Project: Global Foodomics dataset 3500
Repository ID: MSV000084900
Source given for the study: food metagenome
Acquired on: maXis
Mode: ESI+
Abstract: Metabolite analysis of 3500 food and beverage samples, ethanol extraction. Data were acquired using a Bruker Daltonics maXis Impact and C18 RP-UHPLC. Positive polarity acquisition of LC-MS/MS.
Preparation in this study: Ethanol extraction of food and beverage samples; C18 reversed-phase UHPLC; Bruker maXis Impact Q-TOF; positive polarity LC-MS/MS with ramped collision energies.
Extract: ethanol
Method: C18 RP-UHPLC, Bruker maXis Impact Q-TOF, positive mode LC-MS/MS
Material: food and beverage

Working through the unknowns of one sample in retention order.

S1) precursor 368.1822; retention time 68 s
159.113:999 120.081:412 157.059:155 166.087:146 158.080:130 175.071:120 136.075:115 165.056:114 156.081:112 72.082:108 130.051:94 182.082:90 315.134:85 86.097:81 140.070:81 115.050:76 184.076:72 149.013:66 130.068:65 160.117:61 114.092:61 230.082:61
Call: Tentative composition C17H26N3O6+. Confidence 0.68.
Peaks:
- 315.134: C17H19N2O4+ loss of 2 H2O + NH3
- 184.076: C12H10NO+
- 182.082: C9H12NO3+
- 175.071: C6H11N2O4+
- 166.087: C9H12NO2+
- 165.056: C9H9O3+
- 159.113: C7H15N2O2+
- 156.081: C11H10N+
- 140.070: C7H10NO2+
- 130.051: C5H8NO3+
- 120.081: C8H10N+
- 115.050: C4H7N2O2+
- 114.092: C6H12NO+
- 86.097: C5H12N+

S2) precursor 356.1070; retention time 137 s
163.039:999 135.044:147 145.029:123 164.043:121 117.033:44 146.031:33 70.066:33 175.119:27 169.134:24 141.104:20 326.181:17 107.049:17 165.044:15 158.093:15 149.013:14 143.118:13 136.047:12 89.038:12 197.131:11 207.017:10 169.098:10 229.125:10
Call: Ranked ion formulas (unconfirmed): C12H19N3NaO8+ (68% of fragment height). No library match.

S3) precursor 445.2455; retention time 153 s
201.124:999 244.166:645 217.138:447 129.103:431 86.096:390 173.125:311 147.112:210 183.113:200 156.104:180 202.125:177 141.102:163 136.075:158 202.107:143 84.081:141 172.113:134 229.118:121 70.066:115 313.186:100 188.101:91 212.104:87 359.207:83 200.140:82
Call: Small ions: 172.113 C12H14N+, 129.103 C6H13N2O+, 86.096 C5H12N+, 84.081 C5H10N+. Formula: undetermined. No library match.

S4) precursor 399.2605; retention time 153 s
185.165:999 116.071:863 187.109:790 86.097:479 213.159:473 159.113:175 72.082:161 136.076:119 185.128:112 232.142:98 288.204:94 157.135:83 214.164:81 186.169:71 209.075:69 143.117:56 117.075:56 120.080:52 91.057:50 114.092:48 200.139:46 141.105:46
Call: Tentatively CCC(C)C(N)C(=O)NC(C)C(=O)NC(C(=O)N1CCCC1C(=O)O)C(C)C or a related isomer (C19H34N4O5, [M+H]+). Confidence 0.50.
Peaks:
- 200.139: C9H18N3O2+
- 187.109: C8H15N2O3+
- 185.165: C10H21N2O+
- 159.113: C7H15N2O2+
- 157.135: C8H17N2O+
- 136.076: C8H10NO+
- 120.080: C8H10N+
- 116.071: C5H10NO2+
- 114.092: C6H12NO+
- 86.097: C5H12N+

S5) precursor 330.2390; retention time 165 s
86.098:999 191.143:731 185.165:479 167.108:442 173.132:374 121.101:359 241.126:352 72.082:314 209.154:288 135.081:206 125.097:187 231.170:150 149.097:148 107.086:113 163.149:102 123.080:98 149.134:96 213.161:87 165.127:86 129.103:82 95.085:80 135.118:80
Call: Likely formula C16H31N3O4 ([M+H]+, ion C16H32N3O4+). Confidence 0.98.
Possible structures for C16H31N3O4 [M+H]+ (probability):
- Leu-Val-Val, CC(C)CC(N)C(=O)NC(C(=O)NC(C(=O)O)C(C)C)C(C)C, p=11%
- other, p=89%
Peaks:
- 213.161: C11H21N2O2+
- 209.154: C13H21O2+
- 191.143: C13H19O+
- 185.165: C10H21N2O+
- 173.132: C13H17+
- 163.149: C12H19+
- 149.097: C10H13O+
- 135.118: C10H15+
- 135.081: C9H11O+
- 129.103: C6H13N2O+
- 125.097: C8H13O+
- 123.080: C8H11O+
- 121.101: C9H13+
- 107.086: C8H11+
- 95.085: C7H11+

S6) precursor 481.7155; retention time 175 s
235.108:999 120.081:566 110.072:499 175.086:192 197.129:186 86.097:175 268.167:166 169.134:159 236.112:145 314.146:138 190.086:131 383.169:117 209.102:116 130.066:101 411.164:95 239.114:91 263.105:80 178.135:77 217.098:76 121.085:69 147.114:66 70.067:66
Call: Small ions: 169.134 C9H17N2O+, 147.114 C6H15N2O2+, 130.066 C9H8N+, 120.081 C8H10N+, 110.072 C5H8N3+, 86.097 C5H12N+. Formula: undetermined. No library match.

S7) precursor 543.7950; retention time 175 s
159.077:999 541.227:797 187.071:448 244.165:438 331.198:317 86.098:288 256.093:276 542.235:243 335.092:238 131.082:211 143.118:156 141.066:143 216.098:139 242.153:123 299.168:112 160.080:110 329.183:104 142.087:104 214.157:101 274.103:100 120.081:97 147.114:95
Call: Small ions: 159.077 C6H11N2O3+, 147.114 C6H15N2O2+, 142.087 C7H12NO2+, 141.066 C6H9N2O2+, 131.082 C5H11N2O2+, 120.081 C8H10N+. Formula: undetermined. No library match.

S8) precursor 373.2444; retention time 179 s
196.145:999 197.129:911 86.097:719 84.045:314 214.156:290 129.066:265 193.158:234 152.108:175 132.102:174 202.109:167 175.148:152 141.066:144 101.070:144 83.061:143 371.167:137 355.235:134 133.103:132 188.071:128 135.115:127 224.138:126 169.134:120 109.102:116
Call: Tentatively Gln-Leu-Ile, CCC(C)C(NC(=O)C(CC(C)C)NC(=O)C(N)CCC(N)=O)C(=O)O or a related isomer (C17H32N4O5, [M+H]+). Confidence 0.52.
Possible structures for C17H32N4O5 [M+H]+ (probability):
- Gln-Ile-Leu, CCC(C)C(NC(=O)C(N)CCC(N)=O)C(=O)NC(CC(C)C)C(=O)O, p=13%
- Gln-Leu-Leu, CC(C)CC(NC(=O)C(CC(C)C)NC(=O)C(N)CCC(N)=O)C(=O)O, p=12%
- Gln-Leu-Ile, CCC(C)C(NC(=O)C(CC(C)C)NC(=O)C(N)CCC(N)=O)C(=O)O, p=8%
- Gln-Ile-Ile, CCC(C)C(NC(=O)C(NC(=O)C(N)CCC(N)=O)C(C)CC)C(=O)O, p=6%
- other, p=61%
Peaks:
- 355.235: C17H31N4O4+ loss of H2O
- 214.156: C10H20N3O2+
- 202.109: C9H16NO4+
- 197.129: C10H17N2O2+
- 196.145: C10H18N3O+
- 193.158: C11H19N3+•
- 188.071: C11H10NO2+
- 175.148: C13H19+
- 169.134: C9H17N2O+
- 152.108: C9H14NO+
- 141.066: C6H9N2O2+
- 132.102: C6H14NO2+
- 129.066: C5H9N2O2+
- 109.102: C8H13+
- 101.070: C4H9N2O+
- 86.097: C5H12N+
- 84.045: C4H6NO+
- 83.061: C4H7N2+

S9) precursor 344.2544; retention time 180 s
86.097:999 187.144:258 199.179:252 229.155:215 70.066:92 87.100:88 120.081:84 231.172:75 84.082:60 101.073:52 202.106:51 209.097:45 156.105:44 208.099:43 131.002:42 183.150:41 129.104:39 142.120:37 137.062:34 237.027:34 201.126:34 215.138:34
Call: Likely formula C17H33N3O4 ([M+H]+, ion C17H34N3O4+). This scan alone may not settle the call. Confidence 0.84.
Possible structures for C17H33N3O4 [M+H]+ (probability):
- Ile-Ile-Val, CCC(C)C(N)C(=O)NC(C(=O)NC(C(=O)O)C(C)C)C(C)CC, p=15%
- Leu-Ile-Val, CCC(C)C(NC(=O)C(N)CC(C)C)C(=O)NC(C(=O)O)C(C)C, p=6%
- Ile-Leu-Val, CCC(C)C(N)C(=O)NC(CC(C)C)C(=O)NC(C(=O)O)C(C)C, p=5%
- Leu-Leu-Val, CC(C)CC(N)C(=O)NC(CC(C)C)C(=O)NC(C(=O)O)C(C)C, p=4%
- other, p=70%
Peaks:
- 229.155: C11H21N2O3+
- 187.144: C9H19N2O2+
- 183.150: C10H19N2O+
- 120.081: C8H10N+
- 86.097: C5H12N+
- 84.082: C5H10N+
- 70.066: C4H8N+

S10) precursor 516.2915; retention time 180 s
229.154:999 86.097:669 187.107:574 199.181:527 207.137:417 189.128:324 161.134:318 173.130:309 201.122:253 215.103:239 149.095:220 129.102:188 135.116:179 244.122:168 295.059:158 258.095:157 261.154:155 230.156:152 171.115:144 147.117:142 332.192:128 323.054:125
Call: Small ions: 147.117 C11H15+, 129.102 C6H13N2O+. Formula: undetermined. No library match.

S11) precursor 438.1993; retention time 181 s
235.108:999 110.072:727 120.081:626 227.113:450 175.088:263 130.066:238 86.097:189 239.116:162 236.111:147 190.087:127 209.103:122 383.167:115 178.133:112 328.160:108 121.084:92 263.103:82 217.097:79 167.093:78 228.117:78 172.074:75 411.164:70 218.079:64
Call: Small ions: 167.093 C7H11N4O+, 120.081 C8H10N+, 110.072 C5H8N3+, 86.097 C5H12N+. Formula: undetermined. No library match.

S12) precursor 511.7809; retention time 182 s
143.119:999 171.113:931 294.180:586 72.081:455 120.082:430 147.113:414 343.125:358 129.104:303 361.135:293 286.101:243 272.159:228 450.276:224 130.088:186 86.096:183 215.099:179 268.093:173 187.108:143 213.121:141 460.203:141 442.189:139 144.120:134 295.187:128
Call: Small ions: 171.113 C8H15N2O2+, 147.113 C6H15N2O2+, 86.096 C5H12N+, 72.081 C4H10N+. Formula: undetermined. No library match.

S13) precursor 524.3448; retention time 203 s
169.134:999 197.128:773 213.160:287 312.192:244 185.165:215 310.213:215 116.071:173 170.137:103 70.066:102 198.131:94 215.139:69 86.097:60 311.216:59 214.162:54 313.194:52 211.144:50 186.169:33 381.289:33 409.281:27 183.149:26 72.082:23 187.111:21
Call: Tentatively CC(C)CC(NC(=O)C(N)C(C)C)C(=O)N1CCCC1C(=O)NC(C(=O)N1CCCC1C(=O)O)C(C)C or a related isomer (C26H45N5O6, [M+H]+). Likely class: Polypeptides. Confidence 0.59.
Possible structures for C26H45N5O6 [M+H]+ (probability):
- CC(C)CC(NC(=O)C(N)C(C)C)C(=O)N1CCCC1C(=O)NC(C(=O)N1CCCC1C(=O)O)C(C)C, p=59%
- CCC(C)C(NC(=O)C(N)C(C)C)C(=O)N1CCCC1C(=O)NC(C(=O)N1CCCC1C(=O)O)C(C)C (in silico), p=3%
- other, p=38%
Peaks:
- 312.192: C15H26N3O4+
- 310.213: C16H28N3O3+
- 215.139: C10H19N2O3+
- 213.160: C11H21N2O2+
- 211.144: C11H19N2O2+
- 197.128: C10H17N2O2+
- 185.165: C10H21N2O+
- 169.134: C9H17N2O+
- 116.071: C5H10NO2+
- 86.097: C5H12N+

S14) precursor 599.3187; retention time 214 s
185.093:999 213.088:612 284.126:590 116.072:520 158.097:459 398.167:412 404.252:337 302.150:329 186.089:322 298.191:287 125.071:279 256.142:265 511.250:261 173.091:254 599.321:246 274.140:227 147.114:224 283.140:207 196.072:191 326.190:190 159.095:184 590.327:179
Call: Small ions: 158.097 C11H12N+, 147.114 C6H15N2O2+, 125.071 C6H9N2O+. Formula: undetermined. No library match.

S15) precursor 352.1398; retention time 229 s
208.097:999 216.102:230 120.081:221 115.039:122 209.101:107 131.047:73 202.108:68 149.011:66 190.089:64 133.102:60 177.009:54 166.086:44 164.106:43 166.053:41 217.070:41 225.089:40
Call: Likely formula C17H21NO7 ([M+H]+, ion C17H22NO7+). Confidence 0.73.
Peaks:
- 216.102: C13H14NO2+
- 208.097: C11H14NO3+
- 202.108: C9H16NO4+
- 166.086: C9H12NO2+
- 133.102: C10H13+
- 120.081: C8H10N+
- 115.039: C5H7O3+

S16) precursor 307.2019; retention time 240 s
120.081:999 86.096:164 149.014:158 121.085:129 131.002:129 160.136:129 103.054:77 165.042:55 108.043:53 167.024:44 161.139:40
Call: Small ions: 120.081 C8H10N+, 86.096 C5H12N+. Ranked ion formulas (unconfirmed): C17H27N2O3+ (35% of fragment height). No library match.

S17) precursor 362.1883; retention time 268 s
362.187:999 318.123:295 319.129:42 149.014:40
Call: Tentative composition C22H24N3O2+. Confidence 0.51.
Possible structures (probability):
- 7-(diethylamino)-3-(1-ethylbenzimidazol-2-yl)chromen-2-one, CCN(CC)c1ccc2cc(-c3nc4ccccc4n3CC)c(=O)oc2c1 as [M+H]+, p=7%
- CCN(CC)c1ccc2cc(-c3n(C)c4ccccc4[n+]3C)c(=O)oc2c1 as [M]+, p=5%
- other, p=88%
Peaks:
- 362.187: precursor
- 318.123: C19H16N3O2+ loss of C3H8

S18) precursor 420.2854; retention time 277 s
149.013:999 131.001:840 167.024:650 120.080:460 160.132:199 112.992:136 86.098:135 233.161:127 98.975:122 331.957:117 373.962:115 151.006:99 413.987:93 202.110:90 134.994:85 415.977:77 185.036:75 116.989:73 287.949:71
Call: Likely formula C23H37N3O4 ([M+H]+, ion C23H38N3O4+). Much of the strong signal is not assigned to this ion.
